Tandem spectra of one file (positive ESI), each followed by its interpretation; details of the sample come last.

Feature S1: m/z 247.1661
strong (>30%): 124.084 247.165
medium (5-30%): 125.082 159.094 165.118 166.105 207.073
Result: The ion is C12H19N6+. A better scan would help confirm this. Some main peaks are unassigned, so the spectrum may be mixed. RT = 8.2 min

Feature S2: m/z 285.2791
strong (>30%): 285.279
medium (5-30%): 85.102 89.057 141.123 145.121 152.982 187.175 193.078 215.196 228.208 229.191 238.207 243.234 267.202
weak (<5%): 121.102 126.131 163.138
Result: The ion is C18H37O2+. A better scan would help confirm this. RT = 8.2 min

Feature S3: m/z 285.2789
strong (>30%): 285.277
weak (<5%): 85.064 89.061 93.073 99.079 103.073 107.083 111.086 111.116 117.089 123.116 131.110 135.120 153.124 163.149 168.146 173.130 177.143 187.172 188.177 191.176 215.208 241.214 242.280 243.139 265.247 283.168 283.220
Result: Ion C18H37O2+, likely [M+H]+ of C18H36O2; structure open. RT = 8.2 min

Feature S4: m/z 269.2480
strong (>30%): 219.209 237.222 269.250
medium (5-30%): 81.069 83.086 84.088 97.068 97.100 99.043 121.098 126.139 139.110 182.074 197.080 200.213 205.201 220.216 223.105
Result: Ion C17H33O2+, likely [M+H]+ of C17H32O2; structure open. Likely class: Fatty Acyls. Confidence 0.81. RT = 8.2 min.
Annotated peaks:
81.069 = C6H9+ loss of C11H24O2
83.086 = C6H11+ loss of C11H22O2
97.100 = C7H13+ loss of C10H20O2
99.043 = C5H7O2+ loss of C12H26
219.209 = C16H27+ loss of CH6O2
237.222 = C16H29O+ loss of CH4O
269.250 = C17H33O2+ precursor

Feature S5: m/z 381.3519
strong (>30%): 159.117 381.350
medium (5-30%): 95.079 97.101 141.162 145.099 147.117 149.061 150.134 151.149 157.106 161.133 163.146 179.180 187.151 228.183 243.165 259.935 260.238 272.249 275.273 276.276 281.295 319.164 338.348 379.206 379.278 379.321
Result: Best ion formula, uncertain: C28H45+. A better scan would help confirm this. RT = 8.2 min

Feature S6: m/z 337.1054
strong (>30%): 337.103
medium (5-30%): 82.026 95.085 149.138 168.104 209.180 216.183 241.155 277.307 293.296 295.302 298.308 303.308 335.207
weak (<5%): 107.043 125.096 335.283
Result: Best ion formula, uncertain: C18H18NaO5+. A better scan would help confirm this. RT = 8.2 min

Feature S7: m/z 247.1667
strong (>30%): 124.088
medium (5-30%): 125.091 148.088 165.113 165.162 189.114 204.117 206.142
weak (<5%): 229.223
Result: The ion at 124.088 would be the monomer if this is a proton-bound dimer. Formula candidates: C16H23O2+, score 0.10. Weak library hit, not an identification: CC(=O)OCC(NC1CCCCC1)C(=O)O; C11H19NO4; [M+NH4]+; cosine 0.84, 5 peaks. RT = 8.3 min

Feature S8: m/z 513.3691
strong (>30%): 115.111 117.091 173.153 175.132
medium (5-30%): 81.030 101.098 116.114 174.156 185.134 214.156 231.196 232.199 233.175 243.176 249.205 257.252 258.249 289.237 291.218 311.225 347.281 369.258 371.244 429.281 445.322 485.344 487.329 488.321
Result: Formula candidates: C31H49N2O4+, score 0.10. RT = 8.3 min

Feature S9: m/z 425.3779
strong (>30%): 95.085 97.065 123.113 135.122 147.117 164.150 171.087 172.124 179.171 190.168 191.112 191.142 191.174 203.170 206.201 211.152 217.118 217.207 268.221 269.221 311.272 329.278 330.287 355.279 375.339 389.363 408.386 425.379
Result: Best ion formula, uncertain: C30H49O+. Some main peaks are unassigned, so the spectrum may be mixed. RT = 8.3 min

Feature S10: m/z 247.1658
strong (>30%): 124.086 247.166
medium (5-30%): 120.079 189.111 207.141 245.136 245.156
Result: The ion is C12H19N6+. A better scan would help confirm this. Confidence 0.96. RT = 8.3 min.
Annotated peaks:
124.086 = C6H10N3+ loss of C6H9N3
247.166 = C12H19N6+ precursor

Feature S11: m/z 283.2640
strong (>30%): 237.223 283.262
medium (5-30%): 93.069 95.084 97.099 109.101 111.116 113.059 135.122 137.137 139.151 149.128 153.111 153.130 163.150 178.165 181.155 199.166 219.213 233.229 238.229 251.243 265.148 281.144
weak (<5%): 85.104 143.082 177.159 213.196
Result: Tentatively the lipid FA 16:1 ethyl ester (C18H34O2, [M+H]+). RT = 8.4 min

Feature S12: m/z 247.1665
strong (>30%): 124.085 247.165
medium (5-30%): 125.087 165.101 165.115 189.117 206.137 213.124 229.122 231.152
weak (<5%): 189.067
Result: The ion is C12H19N6+. A better scan would help confirm this. Some main peaks are unassigned, so the spectrum may be mixed. RT = 8.4 min

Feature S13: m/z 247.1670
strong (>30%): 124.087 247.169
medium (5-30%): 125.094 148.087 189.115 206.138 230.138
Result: The ion is C12H19N6+. A better scan would help confirm this. Confidence 0.91. RT = 8.4 min.
Annotated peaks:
124.087 = C6H10N3+ loss of C6H9N3
148.087 = C8H10N3+ loss of C4H9N3
247.169 = C12H19N6+ precursor

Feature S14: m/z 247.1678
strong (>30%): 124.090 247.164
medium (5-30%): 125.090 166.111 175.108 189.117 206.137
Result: The ion at 124.090 would be the monomer if this is a proton-bound dimer. Formula candidates: C16H23O2+, score 0.30. RT = 8.4 min

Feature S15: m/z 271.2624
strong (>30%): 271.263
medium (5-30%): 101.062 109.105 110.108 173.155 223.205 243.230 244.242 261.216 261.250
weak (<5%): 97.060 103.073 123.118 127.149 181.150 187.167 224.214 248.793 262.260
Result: Ion C17H35O2+, likely [M+H]+ of C17H34O2; structure open. Confidence 0.85. RT = 8.5 min.
Annotated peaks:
123.118 = C9H15+ loss of C8H20O2
127.149 = C9H19+ loss of C8H16O2
173.155 = C10H21O2+ loss of C7H14
223.205 = C15H27O+ loss of C2H8O
243.230 = C15H31O2+ loss of C2H4
271.263 = C17H35O2+ precursor
Candidates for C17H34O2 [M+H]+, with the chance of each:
46% Ethyl pentadecanoate, CCCCCCCCCCCCCCC(=O)OCC
54% something else

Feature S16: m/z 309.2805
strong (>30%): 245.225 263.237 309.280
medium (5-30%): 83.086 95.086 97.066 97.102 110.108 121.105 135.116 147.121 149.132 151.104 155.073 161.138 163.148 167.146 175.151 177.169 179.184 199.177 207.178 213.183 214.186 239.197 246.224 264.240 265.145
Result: Tentatively the lipid FA 18:2 ethyl ester (C20H36O2, [M+H]+). Confidence 0.58. RT = 8.5 min.
Annotated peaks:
83.086 = C6H11+
95.086 = C7H11+
97.066 = C6H9O+
97.102 = C7H13+
135.116 = C10H15+ loss of C10H22O2
149.132 = C11H17+ loss of C9H20O2
163.148 = C12H19+ loss of C8H18O2
245.225 = C18H29+ loss of C2H8O2
263.237 = C18H31O+ loss of C2H6O
309.280 = C20H37O2+ precursor

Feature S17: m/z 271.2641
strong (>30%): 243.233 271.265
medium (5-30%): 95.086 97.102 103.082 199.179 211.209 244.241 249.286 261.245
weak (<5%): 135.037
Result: Ion C17H35O2+, likely [M+H]+ of C17H34O2; structure open. Likely class: Fatty Acyls. Confidence 0.90. RT = 8.5 min.
Annotated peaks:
95.086 = C7H11+ loss of C10H24O2
97.102 = C7H13+ loss of C10H22O2
243.233 = C15H31O2+ loss of C2H4
271.265 = C17H35O2+ precursor
Candidates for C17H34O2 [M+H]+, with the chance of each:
30% Ethyl pentadecanoate, CCCCCCCCCCCCCCC(=O)OCC
70% something else

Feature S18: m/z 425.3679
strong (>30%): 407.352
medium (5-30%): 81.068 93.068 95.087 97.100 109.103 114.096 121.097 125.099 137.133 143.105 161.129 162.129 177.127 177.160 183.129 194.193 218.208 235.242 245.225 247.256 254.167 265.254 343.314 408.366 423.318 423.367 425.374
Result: Low-mass fragments fit 162.129 C11H16N+, 137.133 C10H17+, 121.097 C4H13N2O2+, 97.100 C7H13+. RT = 8.5 min

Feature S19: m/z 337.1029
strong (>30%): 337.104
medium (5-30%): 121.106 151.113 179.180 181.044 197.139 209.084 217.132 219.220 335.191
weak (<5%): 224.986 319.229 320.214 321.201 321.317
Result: Best ion formula, uncertain: C18H18NaO5+. A better scan would help confirm this. RT = 8.6 min

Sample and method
Source: Homo sapiens
Mass spectrometer: maXis
Preparation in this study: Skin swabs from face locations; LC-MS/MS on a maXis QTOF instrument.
Run details: material: facial skin swab; time: day 14, 24 hours after use; treatment: Colgate facial cleanser
Project: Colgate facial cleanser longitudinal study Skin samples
Tags: Facial cleanser, skin, temporal
Accession: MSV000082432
